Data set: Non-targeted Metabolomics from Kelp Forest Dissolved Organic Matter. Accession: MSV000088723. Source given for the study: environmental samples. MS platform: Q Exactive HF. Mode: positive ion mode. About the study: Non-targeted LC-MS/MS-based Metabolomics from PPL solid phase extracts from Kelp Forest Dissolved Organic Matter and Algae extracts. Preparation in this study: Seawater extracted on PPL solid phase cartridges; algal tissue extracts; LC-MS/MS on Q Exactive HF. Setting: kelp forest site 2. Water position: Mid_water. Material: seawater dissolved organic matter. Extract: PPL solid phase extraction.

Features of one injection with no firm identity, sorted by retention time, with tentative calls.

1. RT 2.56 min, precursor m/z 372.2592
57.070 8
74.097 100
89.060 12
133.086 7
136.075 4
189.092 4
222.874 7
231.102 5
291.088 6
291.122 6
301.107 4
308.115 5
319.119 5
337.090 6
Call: Ion formula C16H38NO8+; adduct and structure open. A better scan would help confirm this. Estimated probability 0.95.
Peak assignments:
- 57.070 = C4H9+
- 89.060 = C4H9O2+
- 133.086 = C6H13O3+
- 189.092 = C12H13O2+

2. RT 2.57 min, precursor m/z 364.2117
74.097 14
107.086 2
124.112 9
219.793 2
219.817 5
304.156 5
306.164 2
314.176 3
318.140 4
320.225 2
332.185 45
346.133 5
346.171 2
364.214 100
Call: Ion formula probably C20H30NO5+.

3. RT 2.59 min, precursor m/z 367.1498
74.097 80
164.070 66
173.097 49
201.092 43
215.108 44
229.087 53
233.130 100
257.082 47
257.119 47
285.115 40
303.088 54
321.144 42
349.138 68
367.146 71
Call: Ion formula probably C17H23N2O7+. A better scan would help confirm this. Estimated probability 0.80.
Peak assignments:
- 74.097 = C4H12N+
- 164.070 = C9H10NO2+
- 173.097 = C12H13O+
- 201.092 = C13H13O2+
- 229.087 = C14H13O3+
- 233.130 = C13H17N2O2+
- 257.082 = C15H13O4+
- 257.119 = C16H17O3+
- 303.088 = C16H15O6+ loss of CH8N2O

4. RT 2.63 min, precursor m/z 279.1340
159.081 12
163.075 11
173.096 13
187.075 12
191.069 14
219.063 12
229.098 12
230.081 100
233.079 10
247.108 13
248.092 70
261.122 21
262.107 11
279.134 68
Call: Ion formula probably C14H19N2O4+. Estimated probability 0.79.
Peak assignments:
- 159.081 = C11H11O+
- 173.096 = C12H13O+
- 187.075 = C12H11O2+ loss of C2H8N2O2
- 229.098 = C13H13N2O2+ loss of CH6O2
- 230.081 = C13H12NO3+ loss of CH7NO
- 247.108 = C13H15N2O3+ loss of CH4O
- 248.092 = C13H14NO4+ loss of CH5N
- 262.107 = C14H16NO4+ loss of NH3
- 279.134 = precursor

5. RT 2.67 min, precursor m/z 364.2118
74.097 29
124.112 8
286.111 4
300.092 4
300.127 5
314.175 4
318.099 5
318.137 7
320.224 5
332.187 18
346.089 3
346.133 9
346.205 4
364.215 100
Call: Mass differences fit CH4O to 332.187, CO2 to 320.224. Formula candidates: C20H30NO5+ (54% of fragment height). Under C20H30NO5+: peaks explained: 332.187 C19H26NO4+, 320.224 C19H30NO3+, 314.175 C19H24NO3+, 124.112 C8H14N+, 74.097 C4H12N+. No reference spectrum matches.

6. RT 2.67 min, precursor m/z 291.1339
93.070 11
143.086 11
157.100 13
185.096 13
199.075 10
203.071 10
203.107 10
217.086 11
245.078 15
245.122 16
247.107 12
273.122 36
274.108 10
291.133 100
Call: Ion formula probably C15H19N2O4+. Estimated probability 0.60.
Peak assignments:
- 93.070 = C7H9+
- 143.086 = C11H11+
- 185.096 = C13H13O+
- 199.075 = C13H11O2+ loss of C2H8N2O2
- 203.071 = C12H11O3+ loss of C3H8N2O
- 203.107 = C13H15O2+ loss of C2H4N2O2
- 217.086 = C13H13O3+ loss of C2H6N2O
- 274.108 = C15H16NO4+ loss of NH3
- 291.133 = precursor

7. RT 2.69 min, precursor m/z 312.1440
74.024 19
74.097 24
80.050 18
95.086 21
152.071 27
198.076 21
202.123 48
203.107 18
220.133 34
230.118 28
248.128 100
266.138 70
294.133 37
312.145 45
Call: Likely Domoic acid, CC(=CC=CC(C)C(=O)O)C1CNC(C(=O)O)C1CC(=O)O (C15H21NO6, [M+H]+). Estimated probability 0.76.
Peak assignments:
- 74.024 = C2H4NO2+
- 74.097 = C4H12N+
- 80.050 = C5H6N+
- 95.086 = C7H11+
- 152.071 = C8H10NO2+
- 198.076 = C9H12NO4+
- 202.123 = C13H16NO+
- 203.107 = C13H15O2+
- 220.133 = C13H18NO2+ loss of C2H4O4
- 230.118 = C14H16NO2+ loss of CH6O4
- 248.128 = C14H18NO3+ loss of CH2O2 + H2O
- 312.145 = precursor
Candidates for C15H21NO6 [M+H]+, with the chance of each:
- Domoic acid, CC(=CC=CC(C)C(=O)O)C1CNC(C(=O)O)C1CC(=O)O (76%)
- other (24%)

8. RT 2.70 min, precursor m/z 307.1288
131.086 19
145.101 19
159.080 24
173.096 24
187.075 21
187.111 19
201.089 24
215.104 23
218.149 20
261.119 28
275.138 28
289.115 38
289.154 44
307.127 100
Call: By mass alone: 173.096 C12H13O+, 159.080 C11H11O+, 131.086 C10H11+. No formula scored well. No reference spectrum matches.

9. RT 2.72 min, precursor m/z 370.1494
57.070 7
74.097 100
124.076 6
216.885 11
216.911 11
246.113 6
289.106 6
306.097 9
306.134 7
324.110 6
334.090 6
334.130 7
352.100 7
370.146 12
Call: Ion formula C17H24NO8+; adduct and structure open. A better scan would help confirm this. Estimated probability 0.95.
Peak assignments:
- 57.070 = C4H9+
- 74.097 = C4H12N+
- 124.076 = C7H10NO+
- 246.113 = C14H16NO3+
- 306.097 = C15H16NO6+ loss of C2H8O2
- 306.134 = C16H20NO5+ loss of CH2O2 + H2O
- 334.130 = C17H20NO6+ loss of 2 H2O

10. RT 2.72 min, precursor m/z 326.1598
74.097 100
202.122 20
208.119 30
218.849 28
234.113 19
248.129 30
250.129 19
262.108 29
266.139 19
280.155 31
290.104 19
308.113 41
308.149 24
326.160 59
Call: Likely formula C16H23NO6 ([M+H]+, ion C16H24NO6+). Estimated probability 0.84.
Peak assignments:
- 74.097 = C4H12N+
- 208.119 = C8H18NO5+
- 234.113 = C13H16NO3+ loss of C3H8O3
- 248.129 = C14H18NO3+ loss of C2H6O3
- 250.129 = C10H20NO6+ loss of C6H4
- 262.108 = C14H16NO4+ loss of C2H8O2
- 266.139 = C14H20NO4+ loss of C2H4O2
- 280.155 = C15H22NO4+ loss of CH2O2
- 326.160 = precursor

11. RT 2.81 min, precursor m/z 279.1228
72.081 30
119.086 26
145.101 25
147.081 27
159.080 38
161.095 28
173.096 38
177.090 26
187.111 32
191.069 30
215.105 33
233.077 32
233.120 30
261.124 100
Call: Likely formula C15H18O5 ([M+H]+, ion C15H19O5+). Estimated probability 0.93.
Peak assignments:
- 119.086 = C9H11+
- 145.101 = C11H13+
- 147.081 = C10H11O+
- 159.080 = C11H11O+
- 173.096 = C12H13O+
- 187.111 = C13H15O+ loss of C2H4O4

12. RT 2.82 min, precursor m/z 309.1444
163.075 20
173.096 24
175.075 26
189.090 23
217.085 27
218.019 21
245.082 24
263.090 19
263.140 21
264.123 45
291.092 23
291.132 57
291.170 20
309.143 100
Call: Mass differences fit CH2O2 to 263.140. No formula scored well. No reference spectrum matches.

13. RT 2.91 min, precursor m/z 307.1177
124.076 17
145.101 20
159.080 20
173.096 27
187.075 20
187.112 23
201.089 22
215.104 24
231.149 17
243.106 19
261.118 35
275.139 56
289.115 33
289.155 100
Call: By mass alone: 173.096 C12H13O+, 145.101 C11H13+, 124.076 C7H10NO+. No formula scored well. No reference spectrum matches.

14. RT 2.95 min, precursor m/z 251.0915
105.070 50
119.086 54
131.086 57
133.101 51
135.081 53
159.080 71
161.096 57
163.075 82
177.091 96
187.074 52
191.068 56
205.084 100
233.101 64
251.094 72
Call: Ion formula C13H15O5+; adduct and structure open. Estimated probability 1.00.
Peak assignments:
- 105.070 = C8H9+
- 119.086 = C9H11+
- 131.086 = C10H11+
- 133.101 = C10H13+
- 135.081 = C9H11O+
- 159.080 = C11H11O+ loss of C2H4O4
- 161.096 = C11H13O+ loss of C2H2O4
- 163.075 = C10H11O2+ loss of C3H4O3
- 177.091 = C11H13O2+ loss of C2H2O3
- 251.094 = precursor

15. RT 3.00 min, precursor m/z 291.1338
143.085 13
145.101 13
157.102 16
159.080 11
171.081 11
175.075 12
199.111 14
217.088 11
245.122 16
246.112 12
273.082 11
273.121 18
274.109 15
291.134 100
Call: Ion formula probably C15H19N2O4+. Estimated probability 0.63.
Peak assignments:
- 143.085 = C11H11+
- 145.101 = C11H13+
- 157.102 = C12H13+
- 159.080 = C11H11O+
- 171.081 = C12H11O+
- 291.134 = precursor

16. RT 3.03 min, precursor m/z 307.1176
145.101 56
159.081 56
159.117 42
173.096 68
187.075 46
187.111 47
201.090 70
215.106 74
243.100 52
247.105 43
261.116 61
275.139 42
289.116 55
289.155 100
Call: By mass alone: 159.117 C12H15+, 145.101 C11H13+. No formula scored well. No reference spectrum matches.

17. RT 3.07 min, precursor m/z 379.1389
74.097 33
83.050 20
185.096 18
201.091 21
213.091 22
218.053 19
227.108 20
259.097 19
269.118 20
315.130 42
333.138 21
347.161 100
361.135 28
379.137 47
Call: Likely formula C19H22O8 ([M+H]+, ion C19H23O8+). Estimated probability 0.83.
Peak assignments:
- 83.050 = C5H7O+
- 185.096 = C13H13O+
- 201.091 = C13H13O2+
- 213.091 = C14H13O2+
- 227.108 = C15H15O2+
- 259.097 = C15H15O4+
- 269.118 = C17H17O3+
- 379.137 = precursor

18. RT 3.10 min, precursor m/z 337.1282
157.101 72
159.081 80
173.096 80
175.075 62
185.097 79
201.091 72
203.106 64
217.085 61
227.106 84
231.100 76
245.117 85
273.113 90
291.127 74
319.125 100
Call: Likely formula C17H20O7 ([M+H]+, ion C17H21O7+). Estimated probability 0.82.
Peak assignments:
- 157.101 = C12H13+
- 159.081 = C11H11O+
- 173.096 = C12H13O+
- 185.097 = C13H13O+
- 201.091 = C13H13O2+
- 227.106 = C15H15O2+
- 273.113 = C16H17O4+ loss of CH2O2 + H2O

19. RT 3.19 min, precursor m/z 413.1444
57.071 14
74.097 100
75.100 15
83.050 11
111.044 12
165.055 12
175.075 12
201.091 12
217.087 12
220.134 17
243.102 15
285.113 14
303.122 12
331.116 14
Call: Ion formula probably C19H25O10+.

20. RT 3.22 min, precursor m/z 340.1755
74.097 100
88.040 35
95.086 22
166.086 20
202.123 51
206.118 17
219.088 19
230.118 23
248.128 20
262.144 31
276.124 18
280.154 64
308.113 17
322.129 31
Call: Likely formula C17H25NO6 ([M+H]+, ion C17H26NO6+). Estimated probability 0.85.
Peak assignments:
- 74.097 = C4H12N+
- 88.040 = C3H6NO2+
- 95.086 = C7H11+
- 166.086 = C9H12NO2+
- 202.123 = C13H16NO+
- 206.118 = C12H16NO2+
- 230.118 = C14H16NO2+
- 248.128 = C14H18NO3+ loss of C3H8O3
- 262.144 = C15H20NO3+ loss of C2H6O3
- 276.124 = C15H18NO4+ loss of C2H8O2

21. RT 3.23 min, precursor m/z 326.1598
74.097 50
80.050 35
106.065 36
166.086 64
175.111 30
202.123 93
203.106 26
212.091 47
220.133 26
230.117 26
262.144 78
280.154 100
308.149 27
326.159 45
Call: Likely formula C16H23NO6 ([M+H]+, ion C16H24NO6+). Estimated probability 0.89.
Peak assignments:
- 74.097 = C4H12N+
- 80.050 = C5H6N+
- 106.065 = C7H8N+
- 166.086 = C9H12NO2+
- 175.111 = C12H15O+
- 202.123 = C13H16NO+
- 203.106 = C13H15O2+
- 220.133 = C13H18NO2+
- 230.117 = C14H16NO2+ loss of C2H8O4
- 262.144 = C15H20NO3+ loss of CH2O2 + H2O
- 308.149 = C16H22NO5+ loss of H2O
- 326.159 = precursor

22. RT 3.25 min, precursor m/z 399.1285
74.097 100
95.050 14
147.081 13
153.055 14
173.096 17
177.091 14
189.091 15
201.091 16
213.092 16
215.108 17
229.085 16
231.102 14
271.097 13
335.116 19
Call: Likely formula C18H22O10 ([M+H]+, ion C18H23O10+). Estimated probability 0.72.
Peak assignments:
- 95.050 = C6H7O+
- 147.081 = C10H11O+
- 153.055 = C8H9O3+
- 173.096 = C12H13O+
- 177.091 = C11H13O2+
- 189.091 = C12H13O2+
- 201.091 = C13H13O2+
- 213.092 = C14H13O2+
- 215.108 = C14H15O2+
- 231.102 = C14H15O3+
- 271.097 = C16H15O4+

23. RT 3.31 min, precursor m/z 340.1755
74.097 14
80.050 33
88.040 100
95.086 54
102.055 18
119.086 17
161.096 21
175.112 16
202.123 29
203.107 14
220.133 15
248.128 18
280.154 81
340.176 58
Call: Likely formula C17H25NO6 ([M+H]+, ion C17H26NO6+). Estimated probability 0.75.
Peak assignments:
- 74.097 = C4H12N+
- 80.050 = C5H6N+
- 88.040 = C3H6NO2+
- 95.086 = C7H11+
- 102.055 = C4H8NO2+
- 119.086 = C9H11+
- 161.096 = C11H13O+
- 175.112 = C12H15O+
- 202.123 = C13H16NO+
- 203.107 = C13H15O2+
- 220.133 = C13H18NO2+
- 248.128 = C14H18NO3+ loss of C3H8O3
- 280.154 = C15H22NO4+ loss of C2H4O2
- 340.176 = precursor

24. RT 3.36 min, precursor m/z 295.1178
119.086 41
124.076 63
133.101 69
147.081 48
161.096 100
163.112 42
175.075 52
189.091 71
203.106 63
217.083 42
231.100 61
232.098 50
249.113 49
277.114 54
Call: Mass differences fit CH2O2 to 249.113, C6H8O6 to 119.086. By mass alone: 163.112 C11H15O+, 133.101 C10H13+, 124.076 C7H10NO+, 119.086 C9H11+. No formula scored well. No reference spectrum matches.

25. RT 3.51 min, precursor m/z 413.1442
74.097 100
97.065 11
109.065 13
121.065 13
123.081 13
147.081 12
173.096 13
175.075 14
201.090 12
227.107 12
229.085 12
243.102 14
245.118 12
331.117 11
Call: Ion formula probably C19H25O10+. Estimated probability 0.70.
Peak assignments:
- 97.065 = C6H9O+
- 109.065 = C7H9O+
- 121.065 = C8H9O+
- 123.081 = C8H11O+
- 147.081 = C10H11O+
- 173.096 = C12H13O+
- 175.075 = C11H11O2+
- 227.107 = C15H15O2+
- 243.102 = C15H15O3+
- 245.118 = C15H17O3+

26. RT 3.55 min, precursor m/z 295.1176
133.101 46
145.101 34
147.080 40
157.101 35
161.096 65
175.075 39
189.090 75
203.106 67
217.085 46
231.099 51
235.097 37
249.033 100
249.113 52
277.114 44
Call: Likely formula C15H18O6 ([M+H]+, ion C15H19O6+). Estimated probability 0.96.
Peak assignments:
- 133.101 = C10H13+
- 145.101 = C11H13+
- 147.080 = C10H11O+
- 157.101 = C12H13+
- 161.096 = C11H13O+
- 175.075 = C11H11O2+
- 235.097 = C13H15O4+ loss of C2H4O2
- 249.113 = C14H17O4+ loss of CH2O2

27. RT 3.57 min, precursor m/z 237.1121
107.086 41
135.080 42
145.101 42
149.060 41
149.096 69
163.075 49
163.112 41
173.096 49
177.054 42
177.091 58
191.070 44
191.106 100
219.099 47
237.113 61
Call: Ion formula C13H17O4+; adduct and structure open. Estimated probability 0.99.
Peak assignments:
- 107.086 = C8H11+
- 135.080 = C9H11O+
- 145.101 = C11H13+ loss of C2H4O4
- 149.060 = C9H9O2+ loss of C4H8O2
- 149.096 = C10H13O+ loss of C3H4O3
- 163.075 = C10H11O2+ loss of C3H6O2
- 163.112 = C11H15O+ loss of C2H2O3
- 173.096 = C12H13O+ loss of CH2O2 + H2O
- 177.054 = C10H9O3+ loss of C3H8O
- 177.091 = C11H13O2+ loss of C2H4O2
- 237.113 = precursor

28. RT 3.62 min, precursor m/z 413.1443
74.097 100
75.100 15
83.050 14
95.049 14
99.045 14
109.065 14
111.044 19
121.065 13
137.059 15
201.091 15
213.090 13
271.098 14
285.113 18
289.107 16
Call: Ion formula probably C19H25O10+. Estimated probability 0.65.
Peak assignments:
- 83.050 = C5H7O+
- 95.049 = C6H7O+
- 99.045 = C5H7O2+
- 109.065 = C7H9O+
- 111.044 = C6H7O2+
- 121.065 = C8H9O+
- 137.059 = C8H9O2+
- 201.091 = C13H13O2+
- 271.098 = C16H15O4+
- 285.113 = C17H17O4+

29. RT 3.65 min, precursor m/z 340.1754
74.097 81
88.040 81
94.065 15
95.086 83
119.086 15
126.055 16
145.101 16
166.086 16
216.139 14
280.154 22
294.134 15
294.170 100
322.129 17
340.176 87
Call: Likely formula C17H25NO6 ([M+H]+, ion C17H26NO6+). Class: Carboxylic acids and derivatives. Estimated probability 0.89.
Peak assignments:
- 74.097 = C4H12N+
- 88.040 = C3H6NO2+
- 94.065 = C6H8N+
- 95.086 = C7H11+
- 119.086 = C9H11+
- 126.055 = C6H8NO2+
- 145.101 = C11H13+
- 166.086 = C9H12NO2+
- 216.139 = C14H18NO+
- 294.134 = C15H20NO5+ loss of C2H6O
- 340.176 = precursor
